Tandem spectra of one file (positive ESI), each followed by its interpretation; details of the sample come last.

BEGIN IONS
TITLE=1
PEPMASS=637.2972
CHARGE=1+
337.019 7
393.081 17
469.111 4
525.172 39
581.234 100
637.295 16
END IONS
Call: Candidate ion formulas, none certain: C31H45N2O12+ (score 0.13, explains 95%). Neutral losses: C4H8 to 581.234. Retention time: 1837 s.

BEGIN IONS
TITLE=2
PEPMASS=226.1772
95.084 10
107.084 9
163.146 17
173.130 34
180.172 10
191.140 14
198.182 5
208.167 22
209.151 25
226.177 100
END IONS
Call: Neutral losses: NH3 to 209.151, H2O to 208.167, H2O + NH3 to 191.140, CH2O2 to 180.172. Retention time: 1705 s.

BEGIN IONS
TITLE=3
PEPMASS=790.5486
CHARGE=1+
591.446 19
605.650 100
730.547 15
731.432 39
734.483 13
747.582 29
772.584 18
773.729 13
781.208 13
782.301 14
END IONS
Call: Neutral losses: C4H8 to 734.483. Retention time: 1690 s.

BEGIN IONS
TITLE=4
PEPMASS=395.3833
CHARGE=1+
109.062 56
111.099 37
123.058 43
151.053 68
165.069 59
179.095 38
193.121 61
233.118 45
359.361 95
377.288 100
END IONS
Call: Neutral losses: 2 H2O to 359.361. Retention time: 1806 s.

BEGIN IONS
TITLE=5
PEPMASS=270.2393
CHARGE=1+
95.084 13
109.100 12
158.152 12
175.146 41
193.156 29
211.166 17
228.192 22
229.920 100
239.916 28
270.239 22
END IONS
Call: Neutral losses: C3H6 to 228.192, C3H9N to 211.166. Retention time: 1710 s.

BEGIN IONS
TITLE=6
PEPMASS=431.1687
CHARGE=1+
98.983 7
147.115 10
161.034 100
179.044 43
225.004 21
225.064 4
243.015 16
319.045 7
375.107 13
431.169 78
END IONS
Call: Candidate ion formulas, none certain: C22H24N4NaO4+ (score 0.08, explains 90%). Neutral losses: C4H8 to 375.107. Retention time: 1681 s.

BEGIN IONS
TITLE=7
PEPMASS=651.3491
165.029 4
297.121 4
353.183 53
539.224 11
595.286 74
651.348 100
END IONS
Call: Candidate ion formulas, none certain: C33H51N2O11+ (score 0.11, explains 94%). Neutral losses: C4H8 to 595.286. Retention time: 1768 s.

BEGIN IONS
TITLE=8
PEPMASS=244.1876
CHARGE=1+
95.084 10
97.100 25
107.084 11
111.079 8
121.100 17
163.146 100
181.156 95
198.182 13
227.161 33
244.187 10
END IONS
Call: Neutral losses: NH3 to 227.161, CH2O2 to 198.182. Retention time: 1704 s.

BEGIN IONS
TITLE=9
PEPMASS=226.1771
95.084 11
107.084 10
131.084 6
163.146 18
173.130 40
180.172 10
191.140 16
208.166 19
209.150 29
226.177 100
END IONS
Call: Neutral losses: NH3 to 209.150, H2O to 208.166, H2O + NH3 to 191.140, CH2O2 to 180.172. Retention time: 1605 s.

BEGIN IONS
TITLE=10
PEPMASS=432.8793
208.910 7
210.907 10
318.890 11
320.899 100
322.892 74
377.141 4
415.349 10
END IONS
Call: Reads as inorganic or metal-containing ion. This scan alone may not settle the call. (p = 0.77). Retention time: 1801 s.

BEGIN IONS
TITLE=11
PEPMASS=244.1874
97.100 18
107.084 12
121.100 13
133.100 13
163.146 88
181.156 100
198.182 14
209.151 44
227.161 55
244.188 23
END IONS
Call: Neutral losses: NH3 to 227.161, H2O + NH3 to 209.151, CH2O2 to 198.182. Retention time: 1621 s.

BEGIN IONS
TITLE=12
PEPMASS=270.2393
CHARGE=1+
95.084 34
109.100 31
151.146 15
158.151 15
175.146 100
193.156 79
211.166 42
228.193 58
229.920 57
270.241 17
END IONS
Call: Neutral losses: C3H6 to 228.193, C3H9N to 211.166. Retention time: 1610 s.

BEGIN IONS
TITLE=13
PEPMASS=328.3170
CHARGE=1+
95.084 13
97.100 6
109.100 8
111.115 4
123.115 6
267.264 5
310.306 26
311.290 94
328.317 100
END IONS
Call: Neutral losses: NH3 to 311.290, H2O to 310.306. Retention time: 1713 s.

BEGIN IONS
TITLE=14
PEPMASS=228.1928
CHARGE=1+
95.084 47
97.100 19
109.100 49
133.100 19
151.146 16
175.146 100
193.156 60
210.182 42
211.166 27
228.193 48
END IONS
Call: Neutral losses: NH3 to 211.166, H2O to 210.182, H2O + NH3 to 193.156. Retention time: 1700 s.

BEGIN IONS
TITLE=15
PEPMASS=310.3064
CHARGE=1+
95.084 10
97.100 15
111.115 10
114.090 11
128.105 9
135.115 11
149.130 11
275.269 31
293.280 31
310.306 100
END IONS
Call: Neutral losses: NH3 to 293.280, H2O + NH3 to 275.269. Retention time: 1831 s.

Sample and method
Sample origin: Homo sapiens
MS platform: LTQ Orbitrap Velos
Preparation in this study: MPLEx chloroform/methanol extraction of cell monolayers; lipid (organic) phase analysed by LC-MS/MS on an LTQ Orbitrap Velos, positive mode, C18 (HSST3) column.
This injection: time: 12 h; strain: Calu-3; extract: MPLEx chloroform/methanol, organic phase (lipids); treatment: mock infection; material: cultured lung cells, lipid extract; method: lipidomics LC-MS/MS, positive mode, C18 column, LTQ Orbitrap Velos
Study: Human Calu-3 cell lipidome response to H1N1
Keywords: omics, lipidomics, H7N9
